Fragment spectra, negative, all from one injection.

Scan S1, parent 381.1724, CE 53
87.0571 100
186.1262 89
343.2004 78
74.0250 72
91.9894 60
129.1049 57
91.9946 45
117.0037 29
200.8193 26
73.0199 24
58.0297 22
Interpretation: Low-mass fragments fit 74.0250 C2H4NO2-, 58.0297 C2H4NO-. Elutes at 9.7 min.

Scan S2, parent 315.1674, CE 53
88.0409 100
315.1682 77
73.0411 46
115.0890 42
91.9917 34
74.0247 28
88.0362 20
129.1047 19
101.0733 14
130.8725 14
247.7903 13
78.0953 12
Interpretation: Likely formula C13H24N4O5 ([M-H]-, ion C13H23N4O5-). This scan alone may not settle the call. (p = 0.78). Elutes at 10.2 min.
Peaks: 315.1682 C13H23N4O5- precursor; 88.0409 C3H6NO2-; 74.0247 C2H4NO2-; 73.0411 C2H5N2O-

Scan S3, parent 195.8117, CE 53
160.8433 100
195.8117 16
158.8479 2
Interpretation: Reads as inorganic or metal-containing ion. (p = 0.80). Elutes at 10.1 min.

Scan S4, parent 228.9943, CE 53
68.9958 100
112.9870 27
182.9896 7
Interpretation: Ion formula probably C4H3F6O4-. (p = 0.84). Elutes at 10.0 min.
Peaks: 182.9896 C3HF6O2- (CH2O2 lost); 68.9958 CF3- (C3H3F3O4 lost)

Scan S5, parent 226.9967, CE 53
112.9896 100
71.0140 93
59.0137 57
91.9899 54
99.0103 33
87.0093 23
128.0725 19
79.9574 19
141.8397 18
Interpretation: Reads as magnesium adduct ion (MgC8H8O4Cl-). (p = 0.55). Elutes at 10.1 min.

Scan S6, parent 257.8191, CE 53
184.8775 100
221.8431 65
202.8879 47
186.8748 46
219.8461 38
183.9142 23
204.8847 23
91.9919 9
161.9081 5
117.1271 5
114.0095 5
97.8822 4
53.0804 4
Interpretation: Reads as inorganic or metal-containing ion. (p = 0.80). Elutes at 9.8 min.

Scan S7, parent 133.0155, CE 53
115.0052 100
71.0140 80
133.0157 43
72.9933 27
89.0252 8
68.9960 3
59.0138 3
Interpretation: Ion formula probably C5HN4O-. This scan alone may not settle the call. Elutes at 9.8 min.

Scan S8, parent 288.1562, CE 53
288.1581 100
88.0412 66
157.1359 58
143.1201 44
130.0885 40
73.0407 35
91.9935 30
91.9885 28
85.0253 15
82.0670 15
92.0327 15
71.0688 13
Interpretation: Likely formula C12H23N3O5 ([M-H]-, ion C12H22N3O5-). Elutes at 9.9 min.

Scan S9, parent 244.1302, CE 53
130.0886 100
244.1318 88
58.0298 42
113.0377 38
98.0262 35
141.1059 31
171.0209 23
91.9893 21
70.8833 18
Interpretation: The ion is C10H18N3O4-. Elutes at 9.7 min.

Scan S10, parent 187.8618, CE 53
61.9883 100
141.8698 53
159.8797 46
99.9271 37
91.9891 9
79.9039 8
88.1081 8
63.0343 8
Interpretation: Reads as inorganic or metal-containing ion. (p = 0.80). Elutes at 9.8 min.

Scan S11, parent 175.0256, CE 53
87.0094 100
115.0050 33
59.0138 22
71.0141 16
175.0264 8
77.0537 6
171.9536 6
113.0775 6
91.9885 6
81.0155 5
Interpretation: Ion formula probably C7H3N4O2-. May be an in-source fragment. Much of the strong signal is not assigned to this ion. Elutes at 10.1 min.

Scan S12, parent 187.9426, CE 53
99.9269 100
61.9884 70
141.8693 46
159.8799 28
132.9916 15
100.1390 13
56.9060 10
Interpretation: Reads as inorganic or metal-containing ion. (p = 0.80). Elutes at 10.1 min.

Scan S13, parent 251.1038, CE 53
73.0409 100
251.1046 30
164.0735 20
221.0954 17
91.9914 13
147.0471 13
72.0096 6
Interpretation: Ion formula probably C12H15N2O4-. This scan alone may not settle the call. (p = 0.71). Elutes at 9.8 min.
Peaks: 251.1046 C12H15N2O4- precursor; 73.0409 C2H5N2O- (C10H10O3 lost); 72.0096 C2H2NO2- (C10H13NO2 lost)
Chance of each structure for C12H16N2O4 [M-H]-: 10% Ser-phe, NC(CO)C(=O)NC(Cc1ccccc1)C(=O)O; 90% something else

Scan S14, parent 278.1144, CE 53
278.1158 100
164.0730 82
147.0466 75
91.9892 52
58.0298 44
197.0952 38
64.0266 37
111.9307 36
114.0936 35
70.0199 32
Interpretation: Ion formula probably C13H16N3O4-. This scan alone may not settle the call. Elutes at 9.8 min.

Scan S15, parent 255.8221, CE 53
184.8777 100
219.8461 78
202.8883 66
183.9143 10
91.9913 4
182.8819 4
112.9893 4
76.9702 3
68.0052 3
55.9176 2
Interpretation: Reads as inorganic or metal-containing ion. (p = 0.80). Elutes at 9.8 min.

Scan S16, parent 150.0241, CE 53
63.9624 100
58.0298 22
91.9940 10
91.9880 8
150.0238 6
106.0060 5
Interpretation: Reads as inorganic or metal-containing ion. (p = 0.80) The spectrum may be mixed. Elutes at 9.7 min.

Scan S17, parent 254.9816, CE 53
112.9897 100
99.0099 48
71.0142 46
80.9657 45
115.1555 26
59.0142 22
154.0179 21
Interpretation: Reads as inorganic or metal-containing ion. This scan alone may not settle the call. (p = 0.78). Elutes at 10.1 min.

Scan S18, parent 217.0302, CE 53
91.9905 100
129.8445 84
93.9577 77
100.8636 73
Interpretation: Reads as inorganic or metal-containing ion. (p = 0.65). Elutes at 10.1 min.

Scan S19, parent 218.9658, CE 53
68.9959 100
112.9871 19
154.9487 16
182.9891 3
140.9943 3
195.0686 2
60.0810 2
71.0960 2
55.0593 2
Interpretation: Ion formula probably C3H2ClF6O2-. (p = 0.84). Elutes at 9.8 min.
Peaks: 68.9959 CF3- (C2H2ClF3O2 lost)

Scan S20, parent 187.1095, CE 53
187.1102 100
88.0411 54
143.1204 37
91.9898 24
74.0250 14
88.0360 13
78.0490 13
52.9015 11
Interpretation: Mass differences fit CO2 to 143.1204. Low-mass fragments fit 74.0250 C2H4NO2-. Elutes at 9.8 min.

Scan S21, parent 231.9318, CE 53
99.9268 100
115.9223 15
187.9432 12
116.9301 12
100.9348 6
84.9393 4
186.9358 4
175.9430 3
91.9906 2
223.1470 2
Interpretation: Reads as inorganic or metal-containing ion. (p = 0.80). Elutes at 9.9 min.

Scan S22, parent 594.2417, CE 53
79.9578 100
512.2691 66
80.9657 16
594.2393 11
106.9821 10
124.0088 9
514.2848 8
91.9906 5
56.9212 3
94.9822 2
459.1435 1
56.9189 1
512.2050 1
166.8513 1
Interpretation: Ion formula probably C26H44NO10S2-. Class: Steroids and steroid derivatives. (p = 0.64). Elutes at 9.7 min.
Peaks: 594.2393 C26H44NO10S2- precursor; 514.2848 C26H44NO7S- (SO3 lost); 512.2691 C26H42NO7S- (H2O3S lost); 80.9657 HO3S-
Chance of each structure for C26H45NO10S2 [M-H]-: 6% 3-Sulfocholyltaurine, CC(CCC(=O)NCCS(=O)(=O)O)C1CCC2C3C(O)CC4CC(OS(=O)(=O)O)CCC4(C)C3CC(O)C12C; 4% CC(CCC(=O)NCCS(=O)(=O)O)C1CCC2C3C(OS(=O)(=O)O)C(O)C4CC(O)CCC4(C)C3CCC12C; 4% CC(CCC(=O)C(CN)S(=O)(=O)O)C1CCC2C3C(O)CC4CC(O)CC(S(=O)(=O)O)C4(C)C3CC(O)C12C; 86% something else

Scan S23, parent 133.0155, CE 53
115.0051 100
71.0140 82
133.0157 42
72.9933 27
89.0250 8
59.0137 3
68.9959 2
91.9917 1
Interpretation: Ion formula probably C5HN4O-. This scan alone may not settle the call. Elutes at 10.1 min.

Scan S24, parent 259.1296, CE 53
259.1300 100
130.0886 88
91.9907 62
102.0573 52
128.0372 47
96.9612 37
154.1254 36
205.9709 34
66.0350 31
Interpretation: Ion formula probably C11H19N2O5-. This spectrum alone may not be enough to confirm it. Elutes at 9.9 min.

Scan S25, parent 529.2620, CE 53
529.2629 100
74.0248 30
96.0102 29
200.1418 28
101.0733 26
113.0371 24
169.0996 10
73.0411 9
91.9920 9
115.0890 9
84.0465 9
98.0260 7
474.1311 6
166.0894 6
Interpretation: Low-mass fragments fit 74.0248 C2H4NO2-, 73.0411 C2H5N2O-. Elutes at 10.0 min.

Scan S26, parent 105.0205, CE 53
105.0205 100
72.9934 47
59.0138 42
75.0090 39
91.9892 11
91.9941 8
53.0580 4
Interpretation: Mass differences fit CH2O to 75.0090, CH4O to 72.9934. Low-mass fragments fit 75.0090 C2H3O3-, 72.9934 C2HO3-, 59.0138 C2H3O2-. Elutes at 10.1 min.

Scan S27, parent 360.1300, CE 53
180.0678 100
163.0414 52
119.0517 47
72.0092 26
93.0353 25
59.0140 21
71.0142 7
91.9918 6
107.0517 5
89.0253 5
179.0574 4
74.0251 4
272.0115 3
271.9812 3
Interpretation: Mass differences fit C6H12O6 to 180.0678. Low-mass fragments fit 72.0092 C2H2NO2-, 71.0142 C3H3O2-, 59.0140 C2H3O2-. Elutes at 9.9 min.

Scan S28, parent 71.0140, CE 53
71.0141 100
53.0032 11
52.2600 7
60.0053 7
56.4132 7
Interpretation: Ion formula probably C3H3O2-. Elutes at 10.0 min.

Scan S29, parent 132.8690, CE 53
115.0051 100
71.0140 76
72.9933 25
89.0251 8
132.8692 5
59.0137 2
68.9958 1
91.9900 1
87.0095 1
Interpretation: Unassigned. The spectrum may be mixed. Elutes at 10.1 min.

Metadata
Acquired on: Thermo Q Exactive Orbitrap
Run type: pooled QC
Sample metadata: chromatography: HILIC; Merck SeQuant ZIC-HILIC (150 x 2.1 mm, 5 µm); material: Duodenum; treatment group: Quality Control; sample source: Quality Control
Study: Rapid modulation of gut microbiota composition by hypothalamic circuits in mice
